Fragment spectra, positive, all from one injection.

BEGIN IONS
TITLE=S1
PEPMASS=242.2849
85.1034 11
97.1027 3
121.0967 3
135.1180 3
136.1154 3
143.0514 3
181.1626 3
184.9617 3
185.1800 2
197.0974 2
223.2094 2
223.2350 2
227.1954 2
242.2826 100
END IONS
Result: Ion formula probably C16H36N+. Retention 6.0 min.

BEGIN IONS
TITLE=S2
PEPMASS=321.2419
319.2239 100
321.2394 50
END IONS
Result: Ion formula C20H33O3+; adduct and structure open. A better scan would help confirm this. Retention 6.0 min.

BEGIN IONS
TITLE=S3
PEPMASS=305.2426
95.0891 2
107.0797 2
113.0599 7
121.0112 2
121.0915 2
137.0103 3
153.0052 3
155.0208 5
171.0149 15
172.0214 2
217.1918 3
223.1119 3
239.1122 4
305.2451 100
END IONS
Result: Unknown. Retention 6.1 min.

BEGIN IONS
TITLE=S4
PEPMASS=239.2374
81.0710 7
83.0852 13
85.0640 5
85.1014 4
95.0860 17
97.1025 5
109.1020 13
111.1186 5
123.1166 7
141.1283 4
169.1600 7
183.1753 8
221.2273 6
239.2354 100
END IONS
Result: Ion formula probably C16H31O+. A better scan would help confirm this. Retention 6.1 min.

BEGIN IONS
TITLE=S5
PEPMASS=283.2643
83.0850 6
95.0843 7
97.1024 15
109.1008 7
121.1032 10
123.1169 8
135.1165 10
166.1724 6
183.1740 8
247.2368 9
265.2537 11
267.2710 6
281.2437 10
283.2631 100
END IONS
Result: Ion formula C18H35O2+; adduct and structure open. Retention 6.1 min.

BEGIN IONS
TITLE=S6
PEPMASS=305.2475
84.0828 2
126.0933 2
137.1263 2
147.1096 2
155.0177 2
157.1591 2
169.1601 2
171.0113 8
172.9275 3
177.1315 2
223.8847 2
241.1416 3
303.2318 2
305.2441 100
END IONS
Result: Fragments with one fitting formula: 157.1591 C10H21O+. Retention 6.1 min.

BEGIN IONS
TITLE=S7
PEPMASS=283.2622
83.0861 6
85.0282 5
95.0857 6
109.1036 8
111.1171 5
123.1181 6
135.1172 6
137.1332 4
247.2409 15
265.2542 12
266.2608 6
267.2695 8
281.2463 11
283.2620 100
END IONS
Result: Likely formula C18H34O2 ([M+H]+, ion C18H35O2+). Retention 6.1 min.

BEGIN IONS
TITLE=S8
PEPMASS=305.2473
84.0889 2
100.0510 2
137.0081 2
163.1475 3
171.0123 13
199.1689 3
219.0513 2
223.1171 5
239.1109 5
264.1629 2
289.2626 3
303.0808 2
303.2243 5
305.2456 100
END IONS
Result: Ion formula probably C20H33O2+. Retention 6.1 min.

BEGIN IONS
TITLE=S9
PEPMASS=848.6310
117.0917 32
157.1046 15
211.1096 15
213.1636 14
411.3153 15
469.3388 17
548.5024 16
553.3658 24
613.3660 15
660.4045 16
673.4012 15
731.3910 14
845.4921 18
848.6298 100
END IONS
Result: Ion formula probably C42H90NO15+. A better scan would help confirm this. Retention 6.1 min.

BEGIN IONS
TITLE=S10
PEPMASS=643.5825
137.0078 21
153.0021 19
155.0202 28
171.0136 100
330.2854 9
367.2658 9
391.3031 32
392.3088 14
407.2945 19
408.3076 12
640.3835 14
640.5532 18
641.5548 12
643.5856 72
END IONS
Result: No confident match or formula. Retention 6.1 min.

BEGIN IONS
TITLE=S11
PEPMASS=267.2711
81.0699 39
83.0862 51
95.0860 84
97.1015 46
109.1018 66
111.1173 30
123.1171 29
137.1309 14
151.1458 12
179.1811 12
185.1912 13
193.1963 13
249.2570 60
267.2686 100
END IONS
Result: No annotation. Retention 6.1 min.

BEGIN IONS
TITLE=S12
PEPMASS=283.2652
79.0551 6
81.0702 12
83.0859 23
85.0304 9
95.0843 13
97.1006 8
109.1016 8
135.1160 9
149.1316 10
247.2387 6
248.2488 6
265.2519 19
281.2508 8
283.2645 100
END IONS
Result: Fragments with one fitting formula: 109.1016 C8H13+, 83.0859 C6H11+, 81.0702 C6H9+. Retention 6.1 min.

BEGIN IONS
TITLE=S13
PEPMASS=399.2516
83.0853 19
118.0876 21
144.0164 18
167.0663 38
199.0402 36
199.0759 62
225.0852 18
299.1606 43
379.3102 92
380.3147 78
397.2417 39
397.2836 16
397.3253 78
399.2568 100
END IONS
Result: Fragments with one fitting formula: 83.0853 C6H11+. Retention 6.1 min.

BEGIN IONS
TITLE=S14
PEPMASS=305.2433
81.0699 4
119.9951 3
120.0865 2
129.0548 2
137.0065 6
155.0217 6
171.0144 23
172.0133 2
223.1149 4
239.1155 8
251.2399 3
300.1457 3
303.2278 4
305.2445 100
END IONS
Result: Ion formula probably C18H34NaO2+. This ion alone may not settle the call. Retention 6.1 min.

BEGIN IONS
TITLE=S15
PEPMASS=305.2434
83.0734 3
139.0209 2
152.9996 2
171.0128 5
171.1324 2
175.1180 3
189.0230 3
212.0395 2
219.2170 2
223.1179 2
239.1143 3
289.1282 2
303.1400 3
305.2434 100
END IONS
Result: Ion formula C18H34NaO2+; adduct and structure open. This ion alone may not settle the call. Retention 6.1 min.

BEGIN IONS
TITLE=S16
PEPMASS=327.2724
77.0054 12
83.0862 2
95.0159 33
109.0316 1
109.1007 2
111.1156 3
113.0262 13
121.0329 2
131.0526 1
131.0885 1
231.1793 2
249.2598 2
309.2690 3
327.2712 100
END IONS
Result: Fragments with one fitting formula: 111.1156 C8H15+, 83.0862 C6H11+. Retention 6.1 min.

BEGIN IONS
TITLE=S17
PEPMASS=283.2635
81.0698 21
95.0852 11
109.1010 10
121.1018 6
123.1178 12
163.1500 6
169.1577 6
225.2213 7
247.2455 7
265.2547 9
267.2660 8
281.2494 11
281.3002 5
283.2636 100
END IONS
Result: Likely formula C18H34O2 ([M+H]+, ion C18H35O2+). Retention 6.1 min.

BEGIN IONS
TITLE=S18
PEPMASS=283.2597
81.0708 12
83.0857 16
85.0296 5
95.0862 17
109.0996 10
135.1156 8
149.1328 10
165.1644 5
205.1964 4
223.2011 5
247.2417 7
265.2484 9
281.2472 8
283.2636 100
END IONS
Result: Neutral losses: H2O to 265.2484. Fragments with one fitting formula: 83.0857 C6H11+. Retention 6.2 min.

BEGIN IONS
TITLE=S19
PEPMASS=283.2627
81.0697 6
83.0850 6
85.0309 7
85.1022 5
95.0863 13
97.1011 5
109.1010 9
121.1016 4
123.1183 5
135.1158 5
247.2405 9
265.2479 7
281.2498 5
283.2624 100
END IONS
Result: Ion formula C18H35O2+; adduct and structure open. A better scan would help confirm this. Retention 6.2 min.

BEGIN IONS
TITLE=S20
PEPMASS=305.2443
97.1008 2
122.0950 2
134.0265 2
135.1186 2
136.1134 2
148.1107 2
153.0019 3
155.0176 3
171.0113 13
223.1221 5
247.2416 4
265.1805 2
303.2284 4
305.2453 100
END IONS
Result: Ion formula C18H34NaO2+; adduct and structure open. This ion alone may not settle the call. Retention 6.2 min.

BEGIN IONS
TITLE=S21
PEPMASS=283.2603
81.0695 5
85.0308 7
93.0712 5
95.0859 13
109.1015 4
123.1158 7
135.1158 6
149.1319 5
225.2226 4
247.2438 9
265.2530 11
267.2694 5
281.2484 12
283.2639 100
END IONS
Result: Fragments with one fitting formula: 123.1158 C9H15+, 81.0695 C6H9+. Retention 6.2 min.

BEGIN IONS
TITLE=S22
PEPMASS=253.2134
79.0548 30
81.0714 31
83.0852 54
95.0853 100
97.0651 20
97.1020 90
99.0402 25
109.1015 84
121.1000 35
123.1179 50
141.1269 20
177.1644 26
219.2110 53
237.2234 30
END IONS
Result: Not annotated. Retention 6.2 min.

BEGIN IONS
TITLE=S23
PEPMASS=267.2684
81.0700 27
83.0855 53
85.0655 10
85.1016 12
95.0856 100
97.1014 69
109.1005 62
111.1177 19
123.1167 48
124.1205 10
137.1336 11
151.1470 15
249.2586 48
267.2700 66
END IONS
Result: Tentative formulas, best first: C18H35O+ (score 0.97, explains 73%). Assuming C18H35O+: fragment formulas: 249.2586 C18H33+, 151.1470 C11H19+, 123.1167 C9H15+, 109.1005 C8H13+, 97.1014 C7H13+, 95.0856 C7H11+, 85.1016 C6H13+, 85.0655 C5H9O+, 83.0855 C6H11+, 81.0700 C6H9+. Neutral losses: H2O to 249.2586. Retention 6.2 min.

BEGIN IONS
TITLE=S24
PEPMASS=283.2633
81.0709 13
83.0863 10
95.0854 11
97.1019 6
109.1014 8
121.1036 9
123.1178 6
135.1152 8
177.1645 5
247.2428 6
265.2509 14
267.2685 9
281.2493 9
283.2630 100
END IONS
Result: Likely formula C18H34O2 ([M+H]+, ion C18H35O2+). Retention 6.2 min.

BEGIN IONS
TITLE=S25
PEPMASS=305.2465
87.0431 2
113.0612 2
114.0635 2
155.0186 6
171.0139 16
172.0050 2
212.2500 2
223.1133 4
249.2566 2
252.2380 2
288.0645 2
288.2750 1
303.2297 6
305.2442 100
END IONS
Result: Fragments with one fitting formula: 87.0431 C4H7O2+. Retention 6.2 min.

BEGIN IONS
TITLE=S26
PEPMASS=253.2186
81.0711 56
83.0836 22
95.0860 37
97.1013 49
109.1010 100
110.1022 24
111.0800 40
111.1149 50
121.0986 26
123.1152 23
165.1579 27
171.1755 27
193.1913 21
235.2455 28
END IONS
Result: Fragments with one fitting formula: 95.0860 C7H11+. Retention 6.2 min.

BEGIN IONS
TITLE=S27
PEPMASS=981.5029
145.1007 10 C11H13+
157.1007 11 C12H13+
239.1792 14 C18H23+
251.1794 9 C19H23+
621.3832 12
681.3860 10
801.4568 11
803.4533 9
921.4871 11 C48H73O17+ loss of H5NaO2
938.8914 10
977.5551 18
979.4753 10
979.5375 32
981.5080 100 C48H78NaO19+ precursor
END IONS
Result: Ion formula probably C48H78NaO19+. Retention 6.3 min.

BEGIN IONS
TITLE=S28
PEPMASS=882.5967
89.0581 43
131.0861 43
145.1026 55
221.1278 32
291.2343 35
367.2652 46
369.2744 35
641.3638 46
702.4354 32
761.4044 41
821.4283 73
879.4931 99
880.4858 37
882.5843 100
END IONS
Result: Fragments with one fitting formula: 131.0861 C10H11+. Retention 6.3 min.

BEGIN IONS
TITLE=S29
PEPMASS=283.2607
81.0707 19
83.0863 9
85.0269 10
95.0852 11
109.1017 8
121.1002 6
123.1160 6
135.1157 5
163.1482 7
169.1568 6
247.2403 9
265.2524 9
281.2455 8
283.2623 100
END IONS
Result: Neutral losses: 2 H2O to 247.2403. Fragments with one fitting formula: 123.1160 C9H15+, 83.0863 C6H11+, 81.0707 C6H9+. Retention 6.3 min.

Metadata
MS platform: maXis
Study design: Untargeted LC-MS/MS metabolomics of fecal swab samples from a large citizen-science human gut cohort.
Run type: blank
Study: AmericanGut3K dataset
MassIVE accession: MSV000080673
